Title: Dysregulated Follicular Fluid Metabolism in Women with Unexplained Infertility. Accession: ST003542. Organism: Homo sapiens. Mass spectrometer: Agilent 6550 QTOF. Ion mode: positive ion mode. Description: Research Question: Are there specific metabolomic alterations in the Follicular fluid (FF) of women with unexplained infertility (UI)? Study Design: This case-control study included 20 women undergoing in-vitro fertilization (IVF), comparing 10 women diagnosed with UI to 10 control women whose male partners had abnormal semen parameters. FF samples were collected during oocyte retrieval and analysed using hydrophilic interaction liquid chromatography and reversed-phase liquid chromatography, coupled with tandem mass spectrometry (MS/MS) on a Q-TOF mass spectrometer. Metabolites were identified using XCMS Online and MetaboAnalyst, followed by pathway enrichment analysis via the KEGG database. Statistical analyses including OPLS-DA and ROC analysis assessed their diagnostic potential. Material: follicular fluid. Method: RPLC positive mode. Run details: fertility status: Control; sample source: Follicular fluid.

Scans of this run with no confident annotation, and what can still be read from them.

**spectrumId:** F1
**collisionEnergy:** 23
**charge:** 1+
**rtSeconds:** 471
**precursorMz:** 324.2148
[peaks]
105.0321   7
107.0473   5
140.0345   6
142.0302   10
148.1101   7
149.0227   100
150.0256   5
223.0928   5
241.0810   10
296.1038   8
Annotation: Tentative composition C18H30NO4+. Class: Benzene and substituted derivatives.
Fragment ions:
149.0227: C8H5O3+ loss of C10H25NO
148.1101: C10H14N+ loss of C8H16O4
105.0321: C7H5O+

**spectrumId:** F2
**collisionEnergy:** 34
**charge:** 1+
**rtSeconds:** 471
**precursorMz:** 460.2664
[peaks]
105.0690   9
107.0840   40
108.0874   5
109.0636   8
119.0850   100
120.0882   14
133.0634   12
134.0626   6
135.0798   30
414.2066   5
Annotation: Tentative composition C26H38NO6+. This scan alone may not settle the call.
Fragment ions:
135.0798: C9H11O+
133.0634: C9H9O+
119.0850: C9H11+
109.0636: C7H9O+
107.0840: C8H11+
105.0690: C8H9+

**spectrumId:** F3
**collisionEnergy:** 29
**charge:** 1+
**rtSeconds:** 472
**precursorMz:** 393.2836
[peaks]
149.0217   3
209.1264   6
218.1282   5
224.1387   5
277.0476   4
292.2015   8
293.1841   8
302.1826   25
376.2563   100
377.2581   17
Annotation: Likely formula C21H33N3O3 ([M+NH4]+, ion C21H37N4O3+). Class: Benzene and substituted derivatives.
Chance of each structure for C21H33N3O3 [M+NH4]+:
CC(C)(C)C(=O)Nc1cc(NC(=O)C(C)(C)C)cc(NC(=O)C(C)(C)C)c1 (53%)
N-[3,5-bis(2-methylbutanoylamino)phenyl]-2-methylbutanamide, CCC(C)C(=O)Nc1cc(NC(=O)C(C)CC)cc(NC(=O)C(C)CC)c1 (5%)
other (42%)
Fragment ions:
376.2563: C21H34N3O3+ loss of NH3
293.1841: C16H25N2O3+ loss of C5H12N2
209.1264: C11H17N2O2+ loss of C10H20N2O

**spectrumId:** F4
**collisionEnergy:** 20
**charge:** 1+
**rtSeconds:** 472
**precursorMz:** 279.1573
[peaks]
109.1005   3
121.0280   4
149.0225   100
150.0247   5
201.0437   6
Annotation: [M+H]+ of C16H22O4; probably Dibutyl phthalate, CCCCOC(=O)c1ccccc1C(=O)OCCCC or a near isomer. Class: Benzene and substituted derivatives.
Chance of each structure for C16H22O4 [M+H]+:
Dibutyl phthalate, CCCCOC(=O)c1ccccc1C(=O)OCCCC (80%)
Diisobutyl phthalate, CC(C)COC(=O)c1ccccc1C(=O)OCC(C)C (6%)
other (14%)
Fragment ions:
149.0225: C8H5O3+ loss of C8H18O

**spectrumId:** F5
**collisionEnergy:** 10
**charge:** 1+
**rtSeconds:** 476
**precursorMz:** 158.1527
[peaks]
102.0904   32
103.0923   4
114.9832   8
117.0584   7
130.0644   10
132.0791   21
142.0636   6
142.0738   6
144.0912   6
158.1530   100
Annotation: Tentative composition C9H20NO+. This spectrum alone may not be enough to confirm it.

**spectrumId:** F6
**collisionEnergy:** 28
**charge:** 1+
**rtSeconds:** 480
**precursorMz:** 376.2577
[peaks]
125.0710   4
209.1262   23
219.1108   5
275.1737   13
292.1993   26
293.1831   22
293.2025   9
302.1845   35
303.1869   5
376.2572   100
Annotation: Tentatively CC(C)(C)C(=O)Nc1cc(NC(=O)C(C)(C)C)cc(NC(=O)C(C)(C)C)c1 (C21H33N3O3, [M+H]+). Class: Benzene and substituted derivatives.
Chance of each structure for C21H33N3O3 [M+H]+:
CC(C)(C)C(=O)Nc1cc(NC(=O)C(C)(C)C)cc(NC(=O)C(C)(C)C)c1 (50%)
other (50%)
Fragment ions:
376.2572: C21H34N3O3+ (precursor)
302.1845: C17H24N3O2+ loss of C4H10O
293.1831: C16H25N2O3+ loss of C5H9N
292.1993: C16H26N3O2+ loss of C5H8O
275.1737: C16H23N2O2+ loss of C5H11NO
219.1108: C12H15N2O2+ loss of C9H19NO
209.1262: C11H17N2O2+ loss of C10H17NO

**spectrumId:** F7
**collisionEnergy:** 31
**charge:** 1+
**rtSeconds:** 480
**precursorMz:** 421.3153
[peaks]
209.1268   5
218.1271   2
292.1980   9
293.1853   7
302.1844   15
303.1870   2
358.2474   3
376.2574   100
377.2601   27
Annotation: Neutral losses: C2H7N to 376.2574. Candidate ion formulas, none certain: C23H41N4O3+ 0.30. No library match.

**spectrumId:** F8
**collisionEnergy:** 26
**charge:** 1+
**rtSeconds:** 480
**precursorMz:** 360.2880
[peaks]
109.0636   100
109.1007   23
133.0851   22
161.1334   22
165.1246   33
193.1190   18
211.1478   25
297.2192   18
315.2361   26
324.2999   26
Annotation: Tentative composition C23H38NO2+. This scan alone may not settle the call. Some main peaks are unassigned, so the spectrum may be mixed.

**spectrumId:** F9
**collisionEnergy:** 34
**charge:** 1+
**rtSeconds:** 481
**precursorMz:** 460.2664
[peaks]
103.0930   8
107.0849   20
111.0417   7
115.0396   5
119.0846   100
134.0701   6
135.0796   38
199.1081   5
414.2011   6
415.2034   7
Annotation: Tentative composition C26H38NO6+. This scan alone may not settle the call.
Fragment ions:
135.0796: C9H11O+
119.0846: C9H11+
107.0849: C8H11+

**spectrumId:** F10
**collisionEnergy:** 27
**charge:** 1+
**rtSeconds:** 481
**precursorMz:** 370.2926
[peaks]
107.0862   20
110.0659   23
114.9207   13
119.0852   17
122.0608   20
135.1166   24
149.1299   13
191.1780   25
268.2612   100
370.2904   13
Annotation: Composition C21H40NO4+; not identified further. This scan alone may not settle the call.
Fragment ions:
370.2904: C21H40NO4+ (precursor)
268.2612: C17H34NO+ loss of C4H6O3
191.1780: C14H23+ loss of C7H17NO4
135.1166: C10H15+
119.0852: C9H11+

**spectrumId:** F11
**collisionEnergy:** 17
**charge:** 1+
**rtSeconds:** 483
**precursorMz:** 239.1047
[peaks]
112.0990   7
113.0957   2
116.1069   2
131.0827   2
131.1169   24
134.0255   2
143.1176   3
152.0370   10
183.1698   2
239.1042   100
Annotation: [M+H]+ of C8H18N2O4S, probably 4-(2-Hydroxyethyl)-1-piperazineethanesulfonic acid, O=S(=O)(O)CCN1CCN(CCO)CC1. Class: Diazinanes. This scan alone may not settle the call.
Chance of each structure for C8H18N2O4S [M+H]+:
4-(2-Hydroxyethyl)-1-piperazineethanesulfonic acid, O=S(=O)(O)CCN1CCN(CCO)CC1 (75%)
other (25%)
Fragment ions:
239.1042: C8H19N2O4S+ (precursor)
152.0370: C4H10NO3S+ loss of C4H9NO
143.1176: C7H15N2O+ loss of CH4O3S
134.0255: C4H8NO2S+ loss of C4H11NO2
131.1169: C6H15N2O+ loss of C2H4O3S
116.1069: C6H14NO+ loss of C2H5NO3S
113.0957: C7H13O+ loss of CH6N2O3S

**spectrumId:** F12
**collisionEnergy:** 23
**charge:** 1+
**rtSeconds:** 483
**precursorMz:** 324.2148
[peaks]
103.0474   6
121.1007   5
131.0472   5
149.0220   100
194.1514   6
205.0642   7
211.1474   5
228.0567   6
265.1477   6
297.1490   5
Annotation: Tentative composition C18H30NO4+. Class: Benzene and substituted derivatives.
Fragment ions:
211.1474: C16H19+ loss of C2H11NO4
194.1514: C12H20NO+ loss of C6H10O3
149.0220: C8H5O3+ loss of C10H25NO
131.0472: C9H7O+ loss of C9H23NO3
121.1007: C9H13+

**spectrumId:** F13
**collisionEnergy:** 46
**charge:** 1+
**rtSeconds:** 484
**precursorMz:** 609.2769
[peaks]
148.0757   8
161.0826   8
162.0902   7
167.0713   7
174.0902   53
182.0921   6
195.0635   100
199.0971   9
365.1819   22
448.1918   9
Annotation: [M+H]+ of C33H40N2O9, probably Reserpine, COC(=O)C1C2CC3c4[nH]c5cc(OC)ccc5c4CCN3CC2CC(OC(=O)c2cc(OC)c(OC)c(OC)c2)C1OC.
Chance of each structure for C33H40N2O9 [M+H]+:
Reserpine, COC(=O)C1C2CC3c4[nH]c5cc(OC)ccc5c4CCN3CC2CC(OC(=O)c2cc(OC)c(OC)c(OC)c2)C1OC (72%)
Methoserpidine, COC(=O)C1C2CC3c4[nH]c5ccc(OC)cc5c4CCN3CC2CC(OC(=O)c2cc(OC)c(OC)c(OC)c2)C1OC (19%)
COC(=O)C1C(OC)C(OC(=O)c2cc(OC)c(OC)c(OC)c2)CC2CCN3CCc4c([nH]c5cc(OC)ccc45)C3C21 (4%)
other (5%)
Fragment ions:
448.1918: C23H30NO8+ loss of C10H11NO
365.1819: C22H25N2O3+
195.0635: C10H11O4+
174.0902: C11H12NO+
162.0902: C10H12NO+

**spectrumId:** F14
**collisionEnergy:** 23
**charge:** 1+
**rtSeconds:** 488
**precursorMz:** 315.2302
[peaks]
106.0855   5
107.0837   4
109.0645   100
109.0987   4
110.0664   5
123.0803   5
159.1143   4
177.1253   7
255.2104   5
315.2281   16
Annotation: Tentatively progesterone, CC(=O)C1CCC2C3CCC4=CC(=O)CCC4(C)C3CCC12C or a related isomer (C21H30O2, [M+H]+). Class: Steroids and steroid derivatives. This scan alone may not settle the call.
Chance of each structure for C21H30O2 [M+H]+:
progesterone, CC(=O)C1CCC2C3CCC4=CC(=O)CCC4(C)C3CCC12C (47%)
CC(=O)C1CCC2C1CCC1(C)C2CCC2=CC(=O)CCC21C (14%)
C=C1CCC(O)CC1=CC=C1CCCC2(C)C(C(C)=O)CCC12 (9%)
CC(C)C12CCC3C(CCC4=CC(=O)CCC43C)C1CCC2=O (5%)
CC(=O)C1CCC2C3CCC4=CCC(=O)CC4(C)C3CCC12C (3%)
other (22%)
Fragment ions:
315.2281: C21H31O2+ (precursor)
177.1253: C12H17O+ loss of C9H14O
123.0803: C8H11O+ loss of C13H20O
109.0645: C7H9O+
107.0837: C8H11+

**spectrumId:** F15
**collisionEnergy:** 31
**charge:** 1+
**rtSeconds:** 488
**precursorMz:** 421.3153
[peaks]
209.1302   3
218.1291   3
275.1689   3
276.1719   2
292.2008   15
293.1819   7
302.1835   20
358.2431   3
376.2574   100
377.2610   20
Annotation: Neutral losses: C2H7N to 376.2574. Candidate ion formulas, none certain: C23H41N4O3+ 0.17. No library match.

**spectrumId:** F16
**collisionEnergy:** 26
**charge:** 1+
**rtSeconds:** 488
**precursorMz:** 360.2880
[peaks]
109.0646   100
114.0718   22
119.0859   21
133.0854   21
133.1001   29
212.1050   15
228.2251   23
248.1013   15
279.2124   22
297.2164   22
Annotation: Tentative composition C23H38NO2+. This scan alone may not settle the call.

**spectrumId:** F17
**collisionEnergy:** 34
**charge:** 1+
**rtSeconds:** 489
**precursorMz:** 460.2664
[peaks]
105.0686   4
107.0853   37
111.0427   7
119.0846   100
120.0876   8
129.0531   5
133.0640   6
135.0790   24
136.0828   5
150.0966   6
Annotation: Tentative composition C26H38NO6+. This scan alone may not settle the call.
Fragment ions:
135.0790: C9H11O+
133.0640: C9H9O+
129.0531: C6H9O3+
119.0846: C9H11+
111.0427: C6H7O2+
107.0853: C8H11+

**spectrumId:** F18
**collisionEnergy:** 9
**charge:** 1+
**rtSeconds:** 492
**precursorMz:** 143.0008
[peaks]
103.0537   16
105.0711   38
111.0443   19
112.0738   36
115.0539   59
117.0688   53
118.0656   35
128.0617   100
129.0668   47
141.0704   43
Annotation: Formula: undetermined. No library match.

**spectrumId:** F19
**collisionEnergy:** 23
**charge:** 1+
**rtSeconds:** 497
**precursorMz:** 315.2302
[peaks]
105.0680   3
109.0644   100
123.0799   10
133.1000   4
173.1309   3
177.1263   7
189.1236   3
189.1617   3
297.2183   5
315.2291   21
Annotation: Tentatively progesterone, CC(=O)C1CCC2C3CCC4=CC(=O)CCC4(C)C3CCC12C (C21H30O2, [M+H]+). Class: Steroids and steroid derivatives.
Chance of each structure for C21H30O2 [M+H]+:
progesterone, CC(=O)C1CCC2C3CCC4=CC(=O)CCC4(C)C3CCC12C (58%)
C=C1CCC(O)CC1=CC=C1CCCC2(C)C(C(C)=O)CCC12 (8%)
CC(=O)C1CCC2C1CCC1(C)C2CCC2=CC(=O)CCC21C (7%)
CC(C)C12CCC3C(CCC4=CC(=O)CCC43C)C1CCC2=O (4%)
other (23%)
Fragment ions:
315.2291: C21H31O2+ (precursor)
297.2183: C21H29O+ loss of H2O
177.1263: C12H17O+ loss of C9H14O
123.0799: C8H11O+ loss of C13H20O
109.0644: C7H9O+

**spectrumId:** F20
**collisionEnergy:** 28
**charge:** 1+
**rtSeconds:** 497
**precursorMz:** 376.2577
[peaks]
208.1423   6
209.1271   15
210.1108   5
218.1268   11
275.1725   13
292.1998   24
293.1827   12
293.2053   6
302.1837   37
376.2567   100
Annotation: Tentatively CC(C)(C)C(=O)Nc1cc(NC(=O)C(C)(C)C)cc(NC(=O)C(C)(C)C)c1 (C21H33N3O3, [M+H]+). Class: Benzene and substituted derivatives.
Chance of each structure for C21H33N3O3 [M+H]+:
CC(C)(C)C(=O)Nc1cc(NC(=O)C(C)(C)C)cc(NC(=O)C(C)(C)C)c1 (52%)
other (48%)
Fragment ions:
376.2567: C21H34N3O3+ (precursor)
302.1837: C17H24N3O2+ loss of C4H10O
293.1827: C16H25N2O3+ loss of C5H9N
292.1998: C16H26N3O2+ loss of C5H8O
275.1725: C16H23N2O2+ loss of C5H11NO
218.1268: C12H16N3O+ loss of C9H18O2
210.1108: C11H16NO3+ loss of C10H18N2
209.1271: C11H17N2O2+ loss of C10H17NO
208.1423: C11H18N3O+ loss of C10H16O2

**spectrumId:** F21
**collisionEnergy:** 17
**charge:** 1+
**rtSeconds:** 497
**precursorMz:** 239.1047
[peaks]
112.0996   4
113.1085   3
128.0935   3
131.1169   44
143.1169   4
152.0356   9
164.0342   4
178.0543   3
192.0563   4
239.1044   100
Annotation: [M+H]+ of C8H18N2O4S; probably 4-(2-Hydroxyethyl)-1-piperazineethanesulfonic acid, O=S(=O)(O)CCN1CCN(CCO)CC1 or a near isomer. Class: Diazinanes.
Chance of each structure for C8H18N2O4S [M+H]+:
4-(2-Hydroxyethyl)-1-piperazineethanesulfonic acid, O=S(=O)(O)CCN1CCN(CCO)CC1 (40%)
other (60%)
Fragment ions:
239.1044: C8H19N2O4S+ (precursor)
152.0356: C4H10NO3S+ loss of C4H9NO
143.1169: C7H15N2O+ loss of CH4O3S
131.1169: C6H15N2O+ loss of C2H4O3S

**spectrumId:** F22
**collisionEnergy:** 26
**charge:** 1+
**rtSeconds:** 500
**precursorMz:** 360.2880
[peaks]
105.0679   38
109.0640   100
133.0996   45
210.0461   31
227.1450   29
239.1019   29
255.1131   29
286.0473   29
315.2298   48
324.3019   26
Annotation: Tentative composition C23H38NO2+. This scan alone may not settle the call. Some main peaks are unassigned, so the spectrum may be mixed.

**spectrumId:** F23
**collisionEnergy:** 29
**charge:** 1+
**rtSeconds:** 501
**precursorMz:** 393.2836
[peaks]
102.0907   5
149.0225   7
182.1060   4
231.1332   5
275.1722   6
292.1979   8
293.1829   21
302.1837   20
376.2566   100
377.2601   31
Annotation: Likely formula C21H33N3O3 ([M+NH4]+, ion C21H37N4O3+). Class: Benzene and substituted derivatives.
Chance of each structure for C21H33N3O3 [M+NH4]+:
CC(C)(C)C(=O)Nc1cc(NC(=O)C(C)(C)C)cc(NC(=O)C(C)(C)C)c1 (53%)
N-[3,5-bis(2-methylbutanoylamino)phenyl]-2-methylbutanamide, CCC(C)C(=O)Nc1cc(NC(=O)C(C)CC)cc(NC(=O)C(C)CC)c1 (5%)
other (42%)
Fragment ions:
376.2566: C21H34N3O3+ loss of NH3
293.1829: C16H25N2O3+ loss of C5H12N2
275.1722: C16H23N2O2+ loss of C5H14N2O
149.0225: C8H5O3+
102.0907: C5H12NO+

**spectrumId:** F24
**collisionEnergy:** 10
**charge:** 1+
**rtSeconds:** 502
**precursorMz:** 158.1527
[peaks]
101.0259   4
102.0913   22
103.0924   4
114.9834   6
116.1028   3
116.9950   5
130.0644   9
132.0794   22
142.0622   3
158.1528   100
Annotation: Tentative composition C9H20NO+. This spectrum alone may not be enough to confirm it.

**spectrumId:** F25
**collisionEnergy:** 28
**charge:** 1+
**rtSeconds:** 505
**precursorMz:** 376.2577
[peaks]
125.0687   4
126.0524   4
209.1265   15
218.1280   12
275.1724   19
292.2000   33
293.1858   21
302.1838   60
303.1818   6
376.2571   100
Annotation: Tentatively CC(C)(C)C(=O)Nc1cc(NC(=O)C(C)(C)C)cc(NC(=O)C(C)(C)C)c1 (C21H33N3O3, [M+H]+). Class: Benzene and substituted derivatives.
Chance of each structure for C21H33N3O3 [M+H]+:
CC(C)(C)C(=O)Nc1cc(NC(=O)C(C)(C)C)cc(NC(=O)C(C)(C)C)c1 (51%)
other (49%)
Fragment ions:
376.2571: C21H34N3O3+ (precursor)
302.1838: C17H24N3O2+ loss of C4H10O
293.1858: C19H23N3+•
292.2000: C16H26N3O2+ loss of C5H8O
275.1724: C16H23N2O2+ loss of C5H11NO
209.1265: C11H17N2O2+ loss of C10H17NO

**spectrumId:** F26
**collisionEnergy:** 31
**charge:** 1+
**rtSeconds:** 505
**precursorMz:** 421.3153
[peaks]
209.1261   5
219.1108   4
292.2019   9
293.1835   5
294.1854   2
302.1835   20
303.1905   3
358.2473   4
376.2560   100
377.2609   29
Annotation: Neutral losses: C2H7N to 376.2560. Candidate ion formulas, none certain: C23H41N4O3+ 0.08. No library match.

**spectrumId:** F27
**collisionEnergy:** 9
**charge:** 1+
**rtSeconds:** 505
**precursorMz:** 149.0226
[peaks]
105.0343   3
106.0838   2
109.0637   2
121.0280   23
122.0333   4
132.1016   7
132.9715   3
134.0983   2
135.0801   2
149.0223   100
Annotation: Composition C8H5O3+; not identified further. This scan alone may not settle the call.
Fragment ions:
149.0223: C8H5O3+ (precursor)
121.0280: C7H5O2+ loss of CO

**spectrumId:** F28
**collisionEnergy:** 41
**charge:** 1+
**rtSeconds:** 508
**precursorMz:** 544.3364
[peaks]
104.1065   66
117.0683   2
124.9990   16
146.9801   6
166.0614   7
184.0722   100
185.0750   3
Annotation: Likely the lipid LPC 20:4 (C28H50NO7P, [M+H]+).
Fragment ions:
184.0722: C5H15NO4P+
166.0614: C5H13NO3P+
124.9990: C2H6O4P+
104.1065: C5H14NO+

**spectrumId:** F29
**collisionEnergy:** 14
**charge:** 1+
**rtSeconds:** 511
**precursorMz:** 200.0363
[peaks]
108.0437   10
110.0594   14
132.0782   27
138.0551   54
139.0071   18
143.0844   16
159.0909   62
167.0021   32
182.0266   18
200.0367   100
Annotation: Tentative composition C8H10NO3S+. This spectrum alone may not be enough to confirm it.

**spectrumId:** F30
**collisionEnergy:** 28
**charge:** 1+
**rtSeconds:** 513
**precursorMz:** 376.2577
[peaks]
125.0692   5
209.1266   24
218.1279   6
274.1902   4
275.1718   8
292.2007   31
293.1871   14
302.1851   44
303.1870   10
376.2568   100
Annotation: Tentatively CC(C)(C)C(=O)Nc1cc(NC(=O)C(C)(C)C)cc(NC(=O)C(C)(C)C)c1 (C21H33N3O3, [M+H]+). Class: Benzene and substituted derivatives.
Chance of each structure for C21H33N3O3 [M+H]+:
CC(C)(C)C(=O)Nc1cc(NC(=O)C(C)(C)C)cc(NC(=O)C(C)(C)C)c1 (51%)
other (49%)
Fragment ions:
376.2568: C21H34N3O3+ (precursor)
302.1851: C19H26O3+•
292.2007: C18H28O3+•
218.1279: C12H16N3O+ loss of C9H18O2
209.1266: C11H17N2O2+ loss of C10H17NO
125.0692: C6H9N2O+

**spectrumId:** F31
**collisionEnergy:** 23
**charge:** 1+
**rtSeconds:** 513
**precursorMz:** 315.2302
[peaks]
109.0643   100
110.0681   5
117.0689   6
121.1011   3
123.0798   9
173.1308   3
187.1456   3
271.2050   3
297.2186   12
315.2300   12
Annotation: Tentatively progesterone, CC(=O)C1CCC2C3CCC4=CC(=O)CCC4(C)C3CCC12C (C21H30O2, [M+H]+). Class: Steroids and steroid derivatives.
Chance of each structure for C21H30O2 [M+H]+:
progesterone, CC(=O)C1CCC2C3CCC4=CC(=O)CCC4(C)C3CCC12C (57%)
C=C1CCC(O)CC1=CC=C1CCCC2(C)C(C(C)=O)CCC12 (8%)
CC(=O)C1CCC2C1CCC1(C)C2CCC2=CC(=O)CCC21C (7%)
CC(C)C12CCC3C(CCC4=CC(=O)CCC43C)C1CCC2=O (4%)
other (24%)
Fragment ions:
315.2300: C21H31O2+ (precursor)
297.2186: C21H29O+ loss of H2O
123.0798: C8H11O+ loss of C13H20O
117.0689: C9H9+ loss of C12H22O2
109.0643: C7H9O+

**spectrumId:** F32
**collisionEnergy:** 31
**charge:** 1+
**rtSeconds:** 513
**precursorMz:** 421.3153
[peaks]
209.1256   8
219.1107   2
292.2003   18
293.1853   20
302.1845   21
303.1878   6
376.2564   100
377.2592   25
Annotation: Neutral losses: C2H7N to 376.2564. Candidate ion formulas, none certain: C23H41N4O3+ 0.18. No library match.

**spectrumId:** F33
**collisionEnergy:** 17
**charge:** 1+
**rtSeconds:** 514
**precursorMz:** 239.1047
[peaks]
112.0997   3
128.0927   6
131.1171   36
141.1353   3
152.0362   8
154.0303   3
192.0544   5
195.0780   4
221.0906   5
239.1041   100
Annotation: Tentatively 4-(2-Hydroxyethyl)-1-piperazineethanesulfonic acid, O=S(=O)(O)CCN1CCN(CCO)CC1 or a related isomer (C8H18N2O4S, [M+H]+). Class: Diazinanes.
Chance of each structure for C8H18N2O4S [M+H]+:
4-(2-Hydroxyethyl)-1-piperazineethanesulfonic acid, O=S(=O)(O)CCN1CCN(CCO)CC1 (42%)
other (58%)
Fragment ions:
239.1041: C8H19N2O4S+ (precursor)
195.0780: C6H15N2O3S+ loss of C2H4O
154.0303: C7H8NOS+ loss of CH11NO3
152.0362: C4H10NO3S+ loss of C4H9NO
131.1171: C6H15N2O+ loss of C2H4O3S

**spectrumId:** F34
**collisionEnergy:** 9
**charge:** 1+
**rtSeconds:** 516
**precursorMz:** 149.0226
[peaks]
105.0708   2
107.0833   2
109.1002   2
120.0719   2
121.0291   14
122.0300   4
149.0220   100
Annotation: Composition C8H5O3+; not identified further. This scan alone may not settle the call.
